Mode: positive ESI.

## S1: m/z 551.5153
{"peaks": [[93.9068,6.18],[268.0153,6.51],[281.2943,27.08,"C18H37N2+"],[282.2779,100.00,"C18H36NO+"],[295.2734,40.36,"C18H35N2O+"],[296.2580,78.86,"C18H34NO2+"],[299.3034,11.87],[465.6968,6.64],[531.4631,7.23],[531.5474,7.07]]}
Ion formula probably C34H67N2O3+. Elutes at 3.3 min.

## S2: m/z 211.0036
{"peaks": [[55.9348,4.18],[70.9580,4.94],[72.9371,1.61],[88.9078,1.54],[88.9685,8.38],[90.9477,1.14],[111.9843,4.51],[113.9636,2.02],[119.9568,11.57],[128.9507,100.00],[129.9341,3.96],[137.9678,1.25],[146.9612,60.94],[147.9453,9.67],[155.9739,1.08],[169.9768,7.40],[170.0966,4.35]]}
Likely inorganic or metal-containing ion. Elutes at 10.7 min.

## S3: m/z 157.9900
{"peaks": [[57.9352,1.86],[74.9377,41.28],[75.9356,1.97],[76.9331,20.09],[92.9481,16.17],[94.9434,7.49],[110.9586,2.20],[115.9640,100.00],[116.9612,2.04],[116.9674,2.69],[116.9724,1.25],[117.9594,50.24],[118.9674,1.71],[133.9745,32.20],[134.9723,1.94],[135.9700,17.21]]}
Likely inorganic or metal-containing ion. Elutes at 6.1 min.

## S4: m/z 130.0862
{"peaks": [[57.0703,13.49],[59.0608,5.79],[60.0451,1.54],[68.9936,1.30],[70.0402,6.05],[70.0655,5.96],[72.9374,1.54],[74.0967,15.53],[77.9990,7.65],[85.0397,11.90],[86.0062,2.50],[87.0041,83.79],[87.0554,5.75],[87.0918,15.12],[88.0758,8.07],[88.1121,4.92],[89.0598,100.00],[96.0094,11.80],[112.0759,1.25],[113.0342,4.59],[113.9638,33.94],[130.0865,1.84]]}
Composition C6H12NO2+; not identified further. Elutes at 13.7 min.

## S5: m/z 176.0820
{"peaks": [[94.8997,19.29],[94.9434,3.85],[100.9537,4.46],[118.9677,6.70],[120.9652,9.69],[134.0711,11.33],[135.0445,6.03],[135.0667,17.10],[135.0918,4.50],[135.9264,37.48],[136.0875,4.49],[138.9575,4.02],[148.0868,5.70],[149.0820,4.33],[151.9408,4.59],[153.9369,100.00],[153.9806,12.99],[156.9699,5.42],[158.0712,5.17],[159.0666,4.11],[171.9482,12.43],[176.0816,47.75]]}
Ion formula probably C9H10N3O+. Elutes at 6.0 min.

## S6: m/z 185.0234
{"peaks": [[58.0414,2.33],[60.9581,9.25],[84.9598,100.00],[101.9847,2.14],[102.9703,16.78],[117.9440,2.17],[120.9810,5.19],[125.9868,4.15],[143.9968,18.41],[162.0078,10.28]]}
Likely inorganic or metal-containing ion. Elutes at 9.9 min.

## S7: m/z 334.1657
{"peaks": [[55.0547,4.01,"C4H7+"],[56.9941,4.27],[69.0700,10.75,"C5H9+"],[80.8764,4.21],[83.0857,7.90,"C6H11+"],[91.0543,4.56,"C7H7+"],[97.0225,4.92],[102.9369,4.29],[147.8207,4.74],[167.9934,100.00,"C7H6NS2+ (C12H22 lost)"],[334.1665,30.59,"precursor"]]}
Ion formula probably C19H28NS2+. Elutes at 5.9 min.
Chance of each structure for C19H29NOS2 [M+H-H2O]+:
1-(1,3-benzothiazol-2-ylsulfanyl)dodecan-2-ol, CCCCCCCCCCC(O)CSc1nc2ccccc2s1, p=0.15
something else, p=0.85

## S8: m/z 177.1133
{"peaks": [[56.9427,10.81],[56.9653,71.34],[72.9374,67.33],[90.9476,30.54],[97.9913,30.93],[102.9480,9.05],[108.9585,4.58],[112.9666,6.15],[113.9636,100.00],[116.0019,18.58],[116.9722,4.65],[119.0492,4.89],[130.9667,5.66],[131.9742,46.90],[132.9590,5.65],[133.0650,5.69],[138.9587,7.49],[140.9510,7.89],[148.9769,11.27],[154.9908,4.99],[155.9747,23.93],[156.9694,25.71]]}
Ion formula probably C9H13N4+. Another ion of the same compound would help confirm this. Much of the strong signal is not assigned to this ion. Elutes at 10.3 min.

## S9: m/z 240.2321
{"peaks": [[52.9152,2.02],[55.0548,4.64,"C4H7+ (C11H23NO lost)"],[57.0704,4.16,"C4H9+ (C11H21NO lost)"],[58.9122,2.18],[60.0449,3.74,"C2H6NO+ (C13H24 lost)"],[69.0705,13.94,"C5H9+ (C10H21NO lost)"],[83.0859,4.81,"C6H11+ (C9H19NO lost)"],[85.1017,4.37,"C6H13+ (C9H17NO lost)"],[97.1014,6.30,"C7H13+ (C8H17NO lost)"],[111.1170,10.77,"C8H15+ (C7H15NO lost)"],[125.1323,2.83,"C9H17+ (C6H13NO lost)"],[181.0474,9.81],[181.1959,3.48,"C13H25+ (C2H5NO lost)"],[198.2225,17.72],[240.2322,100.00,"precursor"]]}
Composition C15H30NO+; not identified further. Elutes at 10.3 min.

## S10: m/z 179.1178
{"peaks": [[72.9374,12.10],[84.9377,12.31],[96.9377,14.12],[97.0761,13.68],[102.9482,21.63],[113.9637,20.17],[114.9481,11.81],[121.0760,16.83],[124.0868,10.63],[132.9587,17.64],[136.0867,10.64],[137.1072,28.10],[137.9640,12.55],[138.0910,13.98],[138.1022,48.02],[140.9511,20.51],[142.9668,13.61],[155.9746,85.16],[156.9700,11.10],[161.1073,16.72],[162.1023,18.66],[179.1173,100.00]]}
Ion formula probably C10H15N2O+. This spectrum alone may not be enough to confirm it. Elutes at 5.8 min.

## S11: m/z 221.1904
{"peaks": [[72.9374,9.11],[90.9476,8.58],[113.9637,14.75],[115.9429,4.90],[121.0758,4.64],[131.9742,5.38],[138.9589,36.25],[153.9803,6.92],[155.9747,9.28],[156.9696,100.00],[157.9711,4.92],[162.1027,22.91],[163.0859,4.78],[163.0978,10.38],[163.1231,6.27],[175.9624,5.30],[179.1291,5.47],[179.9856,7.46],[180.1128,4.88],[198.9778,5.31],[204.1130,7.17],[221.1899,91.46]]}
Likely inorganic or metal-containing ion. Elutes at 13.9 min.

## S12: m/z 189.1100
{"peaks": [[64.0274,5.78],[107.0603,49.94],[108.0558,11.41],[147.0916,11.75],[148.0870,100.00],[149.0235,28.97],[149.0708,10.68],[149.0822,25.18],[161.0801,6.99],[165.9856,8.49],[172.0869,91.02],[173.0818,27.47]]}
No confident formula. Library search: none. Elutes at 5.2 min.

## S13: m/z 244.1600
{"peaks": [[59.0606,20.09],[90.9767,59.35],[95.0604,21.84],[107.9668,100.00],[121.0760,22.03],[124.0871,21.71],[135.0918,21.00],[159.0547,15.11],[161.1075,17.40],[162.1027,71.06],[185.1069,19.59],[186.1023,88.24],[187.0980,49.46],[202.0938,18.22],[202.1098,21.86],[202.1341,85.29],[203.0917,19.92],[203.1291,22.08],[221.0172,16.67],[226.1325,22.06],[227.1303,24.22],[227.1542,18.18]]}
No confident formula. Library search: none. Elutes at 13.8 min.

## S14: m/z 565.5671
{"peaks": [[61.0764,1.99],[98.1301,1.86],[281.2951,28.44,"C18H37N2+"],[282.2788,97.75,"C18H36NO+"],[283.2821,10.00],[299.3051,19.60,"C18H39N2O+"],[309.3256,31.25,"C20H41N2+"],[310.3098,100.00,"C20H40NO+"],[311.3132,11.82],[327.3372,15.10,"C20H43N2O+"],[328.2401,1.64],[565.5655,6.16,"precursor"]]}
[M+H]+ of C36H72N2O2; a weak lead is N-[2-(hexadecanoylamino)ethyl]octadecanamide, CCCCCCCCCCCCCCCCCC(=O)NCCNC(=O)CCCCCCCCCCCCCCC or something close to it. Elutes at 4.3 min.
Chance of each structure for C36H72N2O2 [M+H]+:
N-[2-(hexadecanoylamino)ethyl]octadecanamide, CCCCCCCCCCCCCCCCCC(=O)NCCNC(=O)CCCCCCCCCCCCCCC, p=0.49
something else, p=0.51

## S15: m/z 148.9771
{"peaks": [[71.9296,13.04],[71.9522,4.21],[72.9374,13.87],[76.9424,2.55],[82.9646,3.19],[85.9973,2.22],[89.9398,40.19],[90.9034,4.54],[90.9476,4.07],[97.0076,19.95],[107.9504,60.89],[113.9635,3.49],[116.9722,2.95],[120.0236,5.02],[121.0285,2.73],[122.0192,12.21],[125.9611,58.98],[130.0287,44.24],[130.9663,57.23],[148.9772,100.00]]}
Likely inorganic or metal-containing ion. Elutes at 9.1 min.

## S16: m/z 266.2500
{"peaks": [[55.0547,5.02,"C4H7+"],[57.0703,4.05,"C4H9+"],[67.0547,2.99,"C5H7+ (C12H25NO lost)"],[69.0703,14.03,"C5H9+ (C12H23NO lost)"],[81.0699,11.33,"C6H9+ (C11H23NO lost)"],[83.0856,7.56,"C6H11+ (C11H21NO lost)"],[95.0856,16.00,"C7H11+ (C10H21NO lost)"],[97.1015,4.05,"C7H13+ (C10H19NO lost)"],[98.0964,2.82,"C6H12N+ (C11H20O lost)"],[109.1010,5.18,"C8H13+ (C9H19NO lost)"],[121.1011,6.32,"C9H13+ (C8H19NO lost)"],[126.0912,18.37,"C7H12NO+ (C10H20 lost)"],[135.1164,6.16,"C10H15+ (C7H17NO lost)"],[137.1324,3.65,"C10H17+ (C7H15NO lost)"],[149.1321,4.67,"C11H17+ (C6H15NO lost)"],[160.0873,3.25],[170.0125,3.00],[266.2475,100.00,"precursor"]]}
Ion formula probably C17H32NO+. Elutes at 10.6 min.

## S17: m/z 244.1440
{"peaks": [[90.9766,47.17],[107.9668,74.14],[121.0757,13.25,"C7H9N2+ (C7H9NO lost)"],[125.0821,19.82],[135.0915,16.63,"C8H11N2+ (C6H7NO lost)"],[136.0867,20.79,"C7H10N3+ (C7H8O lost)"],[148.0871,13.84,"C8H10N3+ (C6H8O lost)"],[161.1073,49.81,"C10H13N2+ (C4H5NO lost)"],[162.1023,100.00,"C9H12N3+ (C5H6O lost)"],[162.9934,15.36],[163.0984,20.79,"C10H13NO+•"],[174.1023,13.32,"C10H12N3+ (C4H6O lost)"],[175.0976,25.19],[185.1069,22.02,"C12H13N2+ (C2H5NO lost)"],[186.1029,93.00,"C11H12N3+ (C3H6O lost)"],[189.1146,14.47,"C12H15NO+•"],[202.1088,53.69],[202.1337,63.19,"C12H16N3+ (C2H2O lost)"],[203.0920,19.50],[203.1287,69.19],[226.1353,16.27],[227.1264,14.76]]}
Ion formula probably C14H18N3O+. Elutes at 13.8 min.

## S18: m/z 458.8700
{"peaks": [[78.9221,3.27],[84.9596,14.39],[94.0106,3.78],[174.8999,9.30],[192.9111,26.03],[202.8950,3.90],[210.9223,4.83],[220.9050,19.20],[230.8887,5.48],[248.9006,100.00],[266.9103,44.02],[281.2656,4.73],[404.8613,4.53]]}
Likely inorganic or metal-containing ion. Elutes at 6.3 min.

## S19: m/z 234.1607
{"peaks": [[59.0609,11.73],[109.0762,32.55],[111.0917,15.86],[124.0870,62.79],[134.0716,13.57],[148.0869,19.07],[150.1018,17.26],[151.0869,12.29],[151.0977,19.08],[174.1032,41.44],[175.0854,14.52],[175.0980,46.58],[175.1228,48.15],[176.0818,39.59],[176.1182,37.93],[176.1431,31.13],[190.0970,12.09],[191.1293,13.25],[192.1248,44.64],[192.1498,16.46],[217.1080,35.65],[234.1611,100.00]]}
Losses from the precursor: C2H2O to 192.1498. No confident formula. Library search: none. Elutes at 13.9 min.

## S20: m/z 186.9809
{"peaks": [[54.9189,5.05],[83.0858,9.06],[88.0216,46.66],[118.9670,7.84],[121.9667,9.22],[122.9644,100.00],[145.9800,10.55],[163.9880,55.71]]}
Likely inorganic or metal-containing ion. Elutes at 10.4 min.

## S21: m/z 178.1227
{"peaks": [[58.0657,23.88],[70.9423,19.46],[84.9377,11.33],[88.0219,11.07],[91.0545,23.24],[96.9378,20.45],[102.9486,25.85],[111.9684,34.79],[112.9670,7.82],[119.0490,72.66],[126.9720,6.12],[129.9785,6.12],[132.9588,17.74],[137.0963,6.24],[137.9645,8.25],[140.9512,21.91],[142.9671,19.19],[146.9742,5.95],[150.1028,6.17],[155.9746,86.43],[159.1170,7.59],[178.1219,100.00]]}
Ion formula probably C11H16NO+. A better scan would help confirm this. Elutes at 10.2 min.

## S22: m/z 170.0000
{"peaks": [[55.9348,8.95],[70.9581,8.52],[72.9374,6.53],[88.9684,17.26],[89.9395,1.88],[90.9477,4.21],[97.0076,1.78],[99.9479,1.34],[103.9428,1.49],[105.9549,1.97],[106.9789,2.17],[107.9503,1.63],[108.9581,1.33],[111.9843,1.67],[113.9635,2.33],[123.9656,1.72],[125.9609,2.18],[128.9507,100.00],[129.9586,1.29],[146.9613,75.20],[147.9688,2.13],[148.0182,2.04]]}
Likely inorganic or metal-containing ion. Elutes at 6.6 min.

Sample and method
Acquired on: Q Exactive
This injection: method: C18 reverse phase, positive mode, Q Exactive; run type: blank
Dataset: ONR Primary - Stool
